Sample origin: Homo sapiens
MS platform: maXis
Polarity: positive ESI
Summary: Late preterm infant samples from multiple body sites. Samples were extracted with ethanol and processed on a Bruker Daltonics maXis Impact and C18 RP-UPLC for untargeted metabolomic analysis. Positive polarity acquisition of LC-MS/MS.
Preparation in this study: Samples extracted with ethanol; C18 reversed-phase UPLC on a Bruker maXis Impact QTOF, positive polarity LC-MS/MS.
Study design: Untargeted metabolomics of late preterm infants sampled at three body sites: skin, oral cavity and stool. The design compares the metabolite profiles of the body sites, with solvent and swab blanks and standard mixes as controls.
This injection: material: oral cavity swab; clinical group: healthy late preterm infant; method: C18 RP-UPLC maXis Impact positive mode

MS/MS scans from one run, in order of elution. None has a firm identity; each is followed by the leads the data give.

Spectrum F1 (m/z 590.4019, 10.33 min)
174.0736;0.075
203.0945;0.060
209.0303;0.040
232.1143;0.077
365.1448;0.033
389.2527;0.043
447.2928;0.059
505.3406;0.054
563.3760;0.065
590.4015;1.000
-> Unassigned.

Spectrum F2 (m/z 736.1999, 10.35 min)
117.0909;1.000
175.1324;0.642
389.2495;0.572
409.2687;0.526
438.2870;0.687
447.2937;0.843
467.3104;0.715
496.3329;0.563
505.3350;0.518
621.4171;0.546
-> Unassigned.

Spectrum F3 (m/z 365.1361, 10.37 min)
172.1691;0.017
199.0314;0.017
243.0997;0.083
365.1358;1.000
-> Tentative composition C20H22NaO5+.

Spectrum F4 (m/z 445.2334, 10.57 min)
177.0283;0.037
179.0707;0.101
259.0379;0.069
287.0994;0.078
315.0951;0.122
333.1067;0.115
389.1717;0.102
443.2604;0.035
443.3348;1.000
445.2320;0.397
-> Tentative composition C20H39NaO7P+.

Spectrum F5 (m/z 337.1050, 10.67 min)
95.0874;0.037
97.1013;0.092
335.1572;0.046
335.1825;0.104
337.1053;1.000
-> Tentative composition C18H18NaO5+.

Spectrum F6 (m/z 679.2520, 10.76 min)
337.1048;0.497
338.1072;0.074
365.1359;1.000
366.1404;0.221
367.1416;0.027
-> Tentative formulas, best first: C33H44O13P+, score 0.19.

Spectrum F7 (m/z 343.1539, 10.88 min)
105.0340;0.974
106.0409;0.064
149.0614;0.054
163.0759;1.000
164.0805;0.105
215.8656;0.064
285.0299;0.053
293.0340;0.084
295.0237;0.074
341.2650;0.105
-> [M+H]+ of C20H22O5; best candidate, uncertain: Di(propylene glycol) dibenzoate, CC(COCC(C)OC(=O)c1ccccc1)OC(=O)c1ccccc1. Likely class: Benzene and substituted derivatives.
Chance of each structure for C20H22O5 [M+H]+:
- Di(propylene glycol) dibenzoate, CC(COCC(C)OC(=O)c1ccccc1)OC(=O)c1ccccc1, p=60%
- 2-(2-benzoyloxypropoxy)propyl benzoate, CC(COC(=O)c1ccccc1)OCC(C)OC(=O)c1ccccc1, p=11%
- 3-(3-benzoyloxypropoxy)propyl benzoate, O=C(OCCCOCCCOC(=O)c1ccccc1)c1ccccc1, p=10%
- 2-(1-benzoyloxypropan-2-yloxy)propyl benzoate, CC(COC(=O)c1ccccc1)OC(C)COC(=O)c1ccccc1, p=9%
- not listed, p=10%

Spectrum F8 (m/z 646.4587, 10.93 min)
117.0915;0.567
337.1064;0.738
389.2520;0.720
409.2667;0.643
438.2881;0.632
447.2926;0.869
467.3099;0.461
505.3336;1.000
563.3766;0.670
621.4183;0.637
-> Low-mass fragments fit 117.0915 C6H13O2+.

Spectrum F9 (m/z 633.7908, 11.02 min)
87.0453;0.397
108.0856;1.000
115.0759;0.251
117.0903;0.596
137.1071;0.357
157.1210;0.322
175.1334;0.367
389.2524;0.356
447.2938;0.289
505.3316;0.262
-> Low-mass fragments fit 137.1071 C8H13N2+, 115.0759 C6H11O2+.

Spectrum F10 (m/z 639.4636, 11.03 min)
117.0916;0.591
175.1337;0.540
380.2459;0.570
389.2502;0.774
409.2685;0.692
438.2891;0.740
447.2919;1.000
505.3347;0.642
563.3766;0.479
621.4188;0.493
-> Low-mass fragments fit 117.0916 C6H13O2+.

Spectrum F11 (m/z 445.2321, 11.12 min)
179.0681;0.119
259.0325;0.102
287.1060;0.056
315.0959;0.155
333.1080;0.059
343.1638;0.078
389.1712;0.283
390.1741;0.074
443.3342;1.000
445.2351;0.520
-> Tentative composition C20H39NaO7P+.

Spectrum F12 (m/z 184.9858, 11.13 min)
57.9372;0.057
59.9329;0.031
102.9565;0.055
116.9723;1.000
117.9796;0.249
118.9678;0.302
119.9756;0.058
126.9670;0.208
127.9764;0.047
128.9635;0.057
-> Reads as inorganic or metal-containing ion.

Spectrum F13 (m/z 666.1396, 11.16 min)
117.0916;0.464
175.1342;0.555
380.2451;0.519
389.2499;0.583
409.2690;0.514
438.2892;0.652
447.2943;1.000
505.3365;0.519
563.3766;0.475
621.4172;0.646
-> Low-mass fragments fit 117.0916 C6H13O2+.

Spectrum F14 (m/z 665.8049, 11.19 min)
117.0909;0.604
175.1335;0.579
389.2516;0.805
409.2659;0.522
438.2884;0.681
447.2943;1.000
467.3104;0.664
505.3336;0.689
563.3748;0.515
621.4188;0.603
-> No annotation.

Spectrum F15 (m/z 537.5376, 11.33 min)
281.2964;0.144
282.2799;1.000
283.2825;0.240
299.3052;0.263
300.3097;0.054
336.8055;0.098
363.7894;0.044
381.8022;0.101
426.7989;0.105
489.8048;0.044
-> Tentatively N-[2-(hexadecanoylamino)ethyl]hexadecanamide, CCCCCCCCCCCCCCCC(=O)NCCNC(=O)CCCCCCCCCCCCCCC or a related isomer (C34H68N2O2, [M+H]+). This scan alone may not settle the call.
Chance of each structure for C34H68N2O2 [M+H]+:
- N-[2-(hexadecanoylamino)ethyl]hexadecanamide, CCCCCCCCCCCCCCCC(=O)NCCNC(=O)CCCCCCCCCCCCCCC, p=53%
- not listed, p=47%

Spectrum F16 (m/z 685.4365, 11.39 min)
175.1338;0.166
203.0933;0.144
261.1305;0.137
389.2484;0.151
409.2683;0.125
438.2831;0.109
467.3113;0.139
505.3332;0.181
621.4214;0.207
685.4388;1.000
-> Tentative composition C42H63NaO4P+. This ion alone may not settle the call.

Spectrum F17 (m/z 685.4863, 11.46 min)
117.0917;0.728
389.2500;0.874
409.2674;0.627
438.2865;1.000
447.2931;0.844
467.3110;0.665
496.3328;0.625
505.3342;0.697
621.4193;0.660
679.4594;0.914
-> Low-mass fragments fit 117.0917 C6H13O2+.

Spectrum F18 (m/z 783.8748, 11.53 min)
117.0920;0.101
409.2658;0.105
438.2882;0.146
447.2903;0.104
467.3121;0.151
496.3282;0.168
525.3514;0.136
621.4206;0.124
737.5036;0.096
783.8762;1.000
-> Low-mass fragments fit 117.0920 C6H13O2+.

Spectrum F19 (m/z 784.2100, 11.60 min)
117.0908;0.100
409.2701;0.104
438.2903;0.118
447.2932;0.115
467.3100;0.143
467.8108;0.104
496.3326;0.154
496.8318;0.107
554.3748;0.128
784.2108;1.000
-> No annotation.

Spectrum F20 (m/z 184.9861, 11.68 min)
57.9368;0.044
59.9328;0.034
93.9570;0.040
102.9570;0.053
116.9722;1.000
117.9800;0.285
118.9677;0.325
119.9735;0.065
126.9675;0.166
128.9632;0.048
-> Reads as inorganic or metal-containing ion.

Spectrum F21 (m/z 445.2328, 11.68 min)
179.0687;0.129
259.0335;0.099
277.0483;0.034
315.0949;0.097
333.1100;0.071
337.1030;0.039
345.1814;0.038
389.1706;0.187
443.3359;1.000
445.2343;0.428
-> Tentative composition C20H39NaO7P+. Some main peaks are unassigned, so the spectrum may be mixed.

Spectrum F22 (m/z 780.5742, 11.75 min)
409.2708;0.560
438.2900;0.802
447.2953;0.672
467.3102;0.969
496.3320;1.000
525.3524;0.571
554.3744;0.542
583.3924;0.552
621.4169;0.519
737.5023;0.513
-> Unknown.

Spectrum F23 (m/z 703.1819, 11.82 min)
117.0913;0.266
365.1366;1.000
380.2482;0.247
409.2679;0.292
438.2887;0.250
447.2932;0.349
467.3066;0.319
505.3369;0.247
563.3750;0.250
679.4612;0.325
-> Not annotated.

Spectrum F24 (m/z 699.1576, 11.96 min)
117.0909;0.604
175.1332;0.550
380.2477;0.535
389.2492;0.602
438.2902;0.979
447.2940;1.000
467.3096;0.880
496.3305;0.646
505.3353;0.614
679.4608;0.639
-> Unassigned.

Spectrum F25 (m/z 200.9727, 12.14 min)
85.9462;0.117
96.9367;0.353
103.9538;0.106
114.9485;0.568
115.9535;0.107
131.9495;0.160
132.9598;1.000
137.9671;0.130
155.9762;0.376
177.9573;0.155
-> Reads as inorganic or metal-containing ion.

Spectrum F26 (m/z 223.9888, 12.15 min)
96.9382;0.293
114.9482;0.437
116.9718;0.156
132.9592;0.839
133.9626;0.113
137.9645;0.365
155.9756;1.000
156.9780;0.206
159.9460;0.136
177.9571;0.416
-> Reads as inorganic or metal-containing ion.

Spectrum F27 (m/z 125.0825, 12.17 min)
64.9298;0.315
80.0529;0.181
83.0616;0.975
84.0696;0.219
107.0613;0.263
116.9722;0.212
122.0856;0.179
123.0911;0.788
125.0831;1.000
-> Tentative composition C5H9N4+. May be an in-source fragment.

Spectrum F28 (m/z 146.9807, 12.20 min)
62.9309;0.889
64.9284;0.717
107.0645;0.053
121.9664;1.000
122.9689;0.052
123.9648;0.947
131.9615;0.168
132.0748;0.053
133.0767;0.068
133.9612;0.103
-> Reads as inorganic or metal-containing ion.

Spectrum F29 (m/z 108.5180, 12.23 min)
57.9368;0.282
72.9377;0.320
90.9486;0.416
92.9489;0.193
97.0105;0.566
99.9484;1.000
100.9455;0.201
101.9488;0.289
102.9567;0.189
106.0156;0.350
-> Reads as inorganic or metal-containing ion. This scan alone may not settle the call.

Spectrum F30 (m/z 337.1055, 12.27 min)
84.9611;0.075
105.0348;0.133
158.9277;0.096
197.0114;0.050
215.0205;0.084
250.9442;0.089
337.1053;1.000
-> Tentative composition C18H18NaO5+. This scan alone may not settle the call.

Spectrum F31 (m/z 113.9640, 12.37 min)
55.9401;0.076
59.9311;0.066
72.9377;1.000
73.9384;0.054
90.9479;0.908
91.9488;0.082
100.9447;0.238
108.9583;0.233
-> Reads as inorganic or metal-containing ion.
